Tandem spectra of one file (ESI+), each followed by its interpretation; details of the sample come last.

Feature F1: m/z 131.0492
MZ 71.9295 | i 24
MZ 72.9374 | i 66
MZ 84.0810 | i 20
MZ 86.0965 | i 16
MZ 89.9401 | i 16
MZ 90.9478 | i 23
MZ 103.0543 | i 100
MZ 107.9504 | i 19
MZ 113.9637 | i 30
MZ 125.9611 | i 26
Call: Precursor loses CO to 103.0543. Small ions: 103.0543 C8H7+, 84.0810 C5H10N+. No confident formula. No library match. Retention time: 0.5 min.

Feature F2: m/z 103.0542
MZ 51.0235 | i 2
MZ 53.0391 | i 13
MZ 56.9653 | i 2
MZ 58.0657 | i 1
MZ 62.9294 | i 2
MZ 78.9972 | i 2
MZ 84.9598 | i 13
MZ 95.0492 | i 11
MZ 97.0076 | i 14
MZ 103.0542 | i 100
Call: Ion formula C8H7+; adduct and structure open. A better scan would help confirm this. Retention time: 0.5 min.

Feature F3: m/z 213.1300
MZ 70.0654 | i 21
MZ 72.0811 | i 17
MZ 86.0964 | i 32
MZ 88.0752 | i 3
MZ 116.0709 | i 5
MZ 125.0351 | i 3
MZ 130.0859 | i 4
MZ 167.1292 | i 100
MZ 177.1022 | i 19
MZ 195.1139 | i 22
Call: No confident formula. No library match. Retention time: 0.5 min.

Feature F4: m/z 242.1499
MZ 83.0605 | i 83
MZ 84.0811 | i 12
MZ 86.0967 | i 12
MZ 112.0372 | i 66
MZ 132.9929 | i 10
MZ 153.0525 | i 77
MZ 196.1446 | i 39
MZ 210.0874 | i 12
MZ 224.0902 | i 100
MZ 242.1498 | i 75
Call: Ion formula probably C11H20N3O3+. Confidence 0.63. Retention time: 0.5 min.
Peak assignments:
  83.0605 C4H7N2+
  84.0811 C5H10N+
  86.0967 C5H12N+
  153.0525 C6H7N3O2+•
  196.1446 C10H18N3O+ (CH2O2 lost)
  242.1498 C11H20N3O3+ precursor
Structure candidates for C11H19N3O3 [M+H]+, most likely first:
  leuhistin, CC(C)CC(N)C(O)(Cc1c[nH]cn1)C(=O)O (0.06)
  CC(C)CC(NC(=O)C1CCC(N)=N1)C(=O)O (in silico) (0.05)
  CCC(C)C(NC(=O)C1CCC(N)=N1)C(=O)O (in silico) (0.05)
  not listed (0.84)

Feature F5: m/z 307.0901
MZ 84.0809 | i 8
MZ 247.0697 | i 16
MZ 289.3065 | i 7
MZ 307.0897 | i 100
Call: Ion formula probably C12H16N2NaO6+. Confidence 0.55. Retention time: 0.6 min.
Peak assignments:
  84.0809 C5H10N+
  247.0697 C10H12N2NaO4+ (C2H4O2 lost)
  307.0897 C12H16N2NaO6+ precursor

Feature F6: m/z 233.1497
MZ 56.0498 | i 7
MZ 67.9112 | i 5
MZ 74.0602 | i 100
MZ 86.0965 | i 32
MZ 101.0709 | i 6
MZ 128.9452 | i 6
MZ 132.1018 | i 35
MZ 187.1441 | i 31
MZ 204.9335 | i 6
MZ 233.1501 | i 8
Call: C10H21N2O4+; most likely C10H20N2O4 as [M+H]+. No structure assigned. Confidence 0.98. Retention time: 0.6 min.
Peak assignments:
  56.0498 C3H6N+
  74.0602 C3H8NO+
  86.0965 C5H12N+
  101.0709 C4H9N2O+
  132.1018 C6H14NO2+
  187.1441 C9H19N2O2+ (CH2O2 lost)
  233.1501 C10H21N2O4+ precursor
Structure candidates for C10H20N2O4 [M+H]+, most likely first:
  Threonylleucine, CC(C)CC(NC(=O)C(N)C(C)O)C(=O)O (0.30)
  Thr-Ile, CCC(C)C(NC(=O)C(N)C(C)O)C(=O)O (0.10)
  not listed (0.60)

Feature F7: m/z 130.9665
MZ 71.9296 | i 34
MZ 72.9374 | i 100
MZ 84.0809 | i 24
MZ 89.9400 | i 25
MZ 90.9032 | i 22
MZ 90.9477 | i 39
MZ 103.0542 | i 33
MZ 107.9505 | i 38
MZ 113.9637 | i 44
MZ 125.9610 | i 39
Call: Reads as inorganic or metal-containing ion. Confidence 0.80. Retention time: 0.6 min.

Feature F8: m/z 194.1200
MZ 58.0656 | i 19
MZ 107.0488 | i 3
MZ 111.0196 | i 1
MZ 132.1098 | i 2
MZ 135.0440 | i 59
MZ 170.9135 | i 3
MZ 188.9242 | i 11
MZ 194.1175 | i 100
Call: C11H16NO2+; most likely C11H15NO2 as [M+H]+. No structure assigned. Confidence 0.90. Retention time: 0.6 min.
Peak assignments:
  58.0656 C3H8N+
  107.0488 C7H7O+ (C4H9NO lost)
  135.0440 C8H7O2+ (C3H9N lost)
  194.1175 C11H16NO2+ precursor
Structure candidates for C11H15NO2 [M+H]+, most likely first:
  Butyl 4-aminobenzoate, CCCCOC(=O)c1ccc(N)cc1 (0.30)
  pentyl pyridine-4-carboxylate, CCCCCOC(=O)c1ccncc1 (0.07)
  not listed (0.63)

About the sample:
Source: Mus musculus
Instrument: Q Exactive
Study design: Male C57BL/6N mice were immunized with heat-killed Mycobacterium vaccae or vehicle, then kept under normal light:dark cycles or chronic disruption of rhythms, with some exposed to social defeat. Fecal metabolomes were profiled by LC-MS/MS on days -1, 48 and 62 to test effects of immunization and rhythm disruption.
Strain: C57BL/6N
Method: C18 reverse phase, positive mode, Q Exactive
Time: day 48
Material: feces
Social defeat: SD
Treatment: vehicle (borate-buffered saline)
Latitude and longitude as deposited: 40.10 N, 107.25 W
Setting: normal light:dark cycle
Dataset: ONR Primary - Stool
Keywords: GNPS, stool, sleep, metabolomics
Accession: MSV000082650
